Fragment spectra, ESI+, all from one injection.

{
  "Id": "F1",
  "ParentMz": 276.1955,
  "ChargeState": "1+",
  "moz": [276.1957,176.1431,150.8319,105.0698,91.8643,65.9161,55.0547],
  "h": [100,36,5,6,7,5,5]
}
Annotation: Ion formula probably C17H26NO2+. A better scan would help confirm this. Retention time: 3.5 min.
Annotated peaks: 276.1957 = precursor | 176.1431 = C12H18N+ | 105.0698 = C8H9+ | 55.0547 = C4H7+

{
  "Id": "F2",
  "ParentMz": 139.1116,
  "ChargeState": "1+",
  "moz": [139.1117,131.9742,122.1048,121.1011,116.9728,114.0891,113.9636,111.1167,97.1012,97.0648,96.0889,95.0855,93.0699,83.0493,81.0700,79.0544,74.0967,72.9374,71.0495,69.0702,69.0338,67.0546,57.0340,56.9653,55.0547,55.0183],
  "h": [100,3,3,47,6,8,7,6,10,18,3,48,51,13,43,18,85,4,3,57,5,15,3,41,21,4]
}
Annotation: The ion is C9H15O+. Retention time: 3.7 min.
Possible structures (probability): 10% Trans,cis-2,6-Nonadienal, CCC=CCCC=CC=O as [M+H]+ | 5% 4-Hydroxynonenal, CCCCCC(O)C=CC=O as [M+H-H2O]+ | 3% 2-prop-2-enylcyclohexan-1-one, C=CCC1CCCCC1=O as [M+H]+ | 82% not listed
Annotated peaks: 139.1117 = precursor | 121.1011 = C9H13+ (loss of H2O) | 111.1167 = C8H15+ (loss of CO) | 97.1012 = C7H13+ (loss of C2H2O) | 97.0648 = C6H9O+ (loss of C3H6) | 95.0855 = C7H11+ (loss of C2H4O) | 93.0699 = C7H9+ (loss of C2H6O) | 83.0493 = C5H7O+ (loss of C4H8) | 81.0700 = C6H9+ (loss of C3H6O) | 79.0544 = C6H7+ (loss of C3H8O) | 69.0702 = C5H9+ (loss of C4H6O) | 69.0338 = C4H5O+ (loss of C5H10) | 67.0546 = C5H7+ (loss of C4H8O) | 55.0547 = C4H7+ (loss of C5H8O) | 55.0183 = C3H3O+ (loss of C6H12)

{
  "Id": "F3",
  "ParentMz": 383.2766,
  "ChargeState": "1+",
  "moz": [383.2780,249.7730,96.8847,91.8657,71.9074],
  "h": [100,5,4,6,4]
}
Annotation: Ion formula probably C20H40NaO5+. A better scan would help confirm this. Retention time: 3.6 min.

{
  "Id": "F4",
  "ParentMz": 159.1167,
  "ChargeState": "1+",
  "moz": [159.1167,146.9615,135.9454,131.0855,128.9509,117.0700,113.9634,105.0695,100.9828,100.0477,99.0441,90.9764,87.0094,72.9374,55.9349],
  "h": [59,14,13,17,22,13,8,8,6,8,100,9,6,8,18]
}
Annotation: The ion is C12H15+. A better scan would help confirm this. Some main peaks are unassigned, so the spectrum may be mixed. Retention time: 3.5 min.

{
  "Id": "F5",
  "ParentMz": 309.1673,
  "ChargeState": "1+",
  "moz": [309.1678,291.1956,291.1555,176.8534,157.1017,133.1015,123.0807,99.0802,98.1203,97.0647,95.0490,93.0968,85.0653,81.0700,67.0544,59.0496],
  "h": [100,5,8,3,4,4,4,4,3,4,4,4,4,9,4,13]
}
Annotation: Ion formula probably C15H26NaO5+. The call may need more than this one scan. Retention time: 3.4 min.
Annotated peaks: 309.1678 = precursor | 157.1017 = C12H13+ | 133.1015 = C10H13+ | 123.0807 = C8H11O+ | 99.0802 = C6H11O+ | 97.0647 = C6H9O+ | 95.0490 = C6H7O+ | 85.0653 = C5H9O+ | 81.0700 = C6H9+ | 67.0544 = C5H7+ | 59.0496 = C3H7O+

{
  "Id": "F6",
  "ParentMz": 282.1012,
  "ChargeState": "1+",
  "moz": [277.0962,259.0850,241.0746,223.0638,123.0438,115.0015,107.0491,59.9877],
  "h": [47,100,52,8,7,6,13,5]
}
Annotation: Likely metal adduct ion. Retention time: 3.7 min.

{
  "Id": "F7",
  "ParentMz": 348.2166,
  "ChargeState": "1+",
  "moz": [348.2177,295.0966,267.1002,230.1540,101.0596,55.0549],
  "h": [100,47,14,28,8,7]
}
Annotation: Ion formula probably C20H30NO4+. A better scan would help confirm this. Retention time: 3.5 min.

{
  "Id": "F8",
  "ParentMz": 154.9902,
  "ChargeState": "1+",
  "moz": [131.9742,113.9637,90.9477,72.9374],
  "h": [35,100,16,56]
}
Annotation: Likely inorganic or metal-containing ion. Retention time: 3.5 min.

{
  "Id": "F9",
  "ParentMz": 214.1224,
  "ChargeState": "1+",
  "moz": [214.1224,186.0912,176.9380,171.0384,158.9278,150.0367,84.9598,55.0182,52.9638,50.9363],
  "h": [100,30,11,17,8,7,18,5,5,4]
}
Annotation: Likely formula C14H15NO ([M+H]+, ion C14H16NO+). Retention time: 3.3 min.

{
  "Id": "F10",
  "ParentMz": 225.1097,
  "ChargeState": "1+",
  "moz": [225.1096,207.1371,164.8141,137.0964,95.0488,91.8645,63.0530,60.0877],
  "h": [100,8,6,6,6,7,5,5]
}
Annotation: Ion formula probably C10H18NaO4+. A better scan would help confirm this. Retention time: 3.6 min.

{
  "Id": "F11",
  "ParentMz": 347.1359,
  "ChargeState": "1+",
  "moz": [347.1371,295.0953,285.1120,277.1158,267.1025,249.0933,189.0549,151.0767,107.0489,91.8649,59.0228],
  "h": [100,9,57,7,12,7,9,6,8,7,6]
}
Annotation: Tentatively O=C(CCc1ccc(O)cc1)NCCc1c[nH]c2ccc(O)cc12 (C19H20N2O3, [M+Na]+). Another ion of the same compound would help confirm this. Retention time: 3.2 min.
Annotated peaks: 347.1371 = precursor | 285.1120 = C18H16NNaO+• | 267.1025 = C17H15O3+ (loss of C2H5N2Na) | 189.0549 = C11H9O3+ | 107.0489 = C7H7O+

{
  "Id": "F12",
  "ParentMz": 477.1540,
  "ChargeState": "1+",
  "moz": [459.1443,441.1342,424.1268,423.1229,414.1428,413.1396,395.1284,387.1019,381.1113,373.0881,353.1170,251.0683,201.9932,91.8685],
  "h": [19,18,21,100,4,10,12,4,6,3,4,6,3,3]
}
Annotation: Likely formula C27H24O8 ([M+H]+, ion C27H25O8+). Retention time: 3.6 min.
Annotated peaks: 459.1443 = C27H23O7+ (loss of H2O) | 441.1342 = C27H21O6+ (loss of 2 H2O) | 423.1229 = C27H19O5+ (loss of 3 H2O) | 413.1396 = C26H21O5+ (loss of CH2O2 + H2O) | 395.1284 = C26H19O4+ (loss of CH6O4) | 387.1019 = C27H15O3+ (loss of H10O5) | 381.1113 = C25H17O4+ (loss of C2H8O4)

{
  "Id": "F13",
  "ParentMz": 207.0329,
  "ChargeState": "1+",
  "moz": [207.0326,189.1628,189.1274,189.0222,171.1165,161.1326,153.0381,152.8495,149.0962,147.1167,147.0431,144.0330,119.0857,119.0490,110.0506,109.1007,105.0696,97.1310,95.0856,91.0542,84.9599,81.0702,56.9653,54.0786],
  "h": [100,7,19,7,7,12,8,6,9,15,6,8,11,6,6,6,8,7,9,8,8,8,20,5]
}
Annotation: Mass differences fit H2O to 189.0222. Small ions: 91.0542 C7H7+, 81.0702 C6H9+. Commonly read as 91.0542 (benzyl or tropylium), though other structures fit. Formula: undetermined. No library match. Retention time: 3.6 min.

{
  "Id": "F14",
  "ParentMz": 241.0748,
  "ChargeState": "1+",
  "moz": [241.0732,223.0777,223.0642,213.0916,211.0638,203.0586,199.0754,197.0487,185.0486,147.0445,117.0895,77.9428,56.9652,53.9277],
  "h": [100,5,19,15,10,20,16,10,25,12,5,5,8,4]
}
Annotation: Mass differences fit H2O to 223.0642, CH2O to 211.0638. Formula: undetermined. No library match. Retention time: 3.7 min.

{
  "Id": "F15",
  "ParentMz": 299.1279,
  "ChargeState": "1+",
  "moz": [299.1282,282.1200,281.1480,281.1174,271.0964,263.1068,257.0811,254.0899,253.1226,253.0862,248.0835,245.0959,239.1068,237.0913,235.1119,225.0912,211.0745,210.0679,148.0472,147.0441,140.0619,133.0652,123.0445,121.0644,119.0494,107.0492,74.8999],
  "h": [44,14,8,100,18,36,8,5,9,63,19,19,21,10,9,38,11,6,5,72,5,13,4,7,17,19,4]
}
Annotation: Likely Enterolactone, O=C1OCC(Cc2cccc(O)c2)C1Cc1cccc(O)c1 (C18H18O4, [M+H]+). Retention time: 3.3 min.
Possible structures for C18H18O4 [M+H]+ (probability): 73% Enterolactone, O=C1OCC(Cc2cccc(O)c2)C1Cc1cccc(O)c1 | 27% not listed
Annotated peaks: 299.1282 = precursor | 281.1174 = C18H17O3+ (loss of H2O) | 271.0964 = C16H15O4+ (loss of C2H4) | 263.1068 = C18H15O2+ (loss of 2 H2O) | 257.0811 = C15H13O4+ (loss of C3H6) | 253.1226 = C17H17O2+ (loss of CH2O2) | 253.0862 = C16H13O3+ (loss of C2H6O) | 248.0835 = C17H12O2+• | 245.0959 = C18H13O+ (loss of 3 H2O) | 239.1068 = C16H15O2+ (loss of C2H4O2) | 237.0913 = C16H13O2+ (loss of C2H6O2) | 235.1119 = C17H15O+ (loss of CH2O2 + H2O) | 225.0912 = C15H13O2+ (loss of C3H6O2) | 147.0441 = C9H7O2+ | 133.0652 = C9H9O+ | 123.0445 = C7H7O2+ | 121.0644 = C8H9O+ | 119.0494 = C8H7O+ | 107.0492 = C7H7O+

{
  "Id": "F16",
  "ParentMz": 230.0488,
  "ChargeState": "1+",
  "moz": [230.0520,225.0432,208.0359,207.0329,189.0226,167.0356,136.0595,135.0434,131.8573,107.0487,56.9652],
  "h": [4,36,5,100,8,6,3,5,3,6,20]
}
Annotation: Likely siloxane background ion. Retention time: 3.6 min.

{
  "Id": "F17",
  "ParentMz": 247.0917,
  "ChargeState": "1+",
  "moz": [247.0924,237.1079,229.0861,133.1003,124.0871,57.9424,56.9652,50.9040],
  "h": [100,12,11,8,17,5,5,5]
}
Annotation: Likely siloxane background ion. A better scan would help confirm this. Retention time: 3.6 min.

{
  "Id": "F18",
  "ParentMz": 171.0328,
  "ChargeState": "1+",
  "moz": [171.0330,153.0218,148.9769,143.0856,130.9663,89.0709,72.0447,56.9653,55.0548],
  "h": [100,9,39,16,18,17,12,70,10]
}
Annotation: Mass differences fit H2O to 153.0218. Formula: undetermined. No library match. Retention time: 3.7 min.

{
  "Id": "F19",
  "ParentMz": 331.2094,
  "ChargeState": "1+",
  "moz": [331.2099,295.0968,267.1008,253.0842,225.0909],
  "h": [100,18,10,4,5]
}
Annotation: The ion is C15H32NaO6+. Another ion of the same compound would help confirm this. Retention time: 3.4 min.

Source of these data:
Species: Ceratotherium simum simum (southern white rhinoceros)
Acquired on: Q Exactive
Preparation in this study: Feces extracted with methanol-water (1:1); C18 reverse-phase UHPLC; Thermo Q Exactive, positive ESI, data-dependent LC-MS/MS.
Run details: sex: male; material: feces; health: healthy; extract: methanol-water (1:1); method: C18 reverse phase, positive ESI, Q Exactive
Title: SD Zoo - Rhino fecal samples 2019
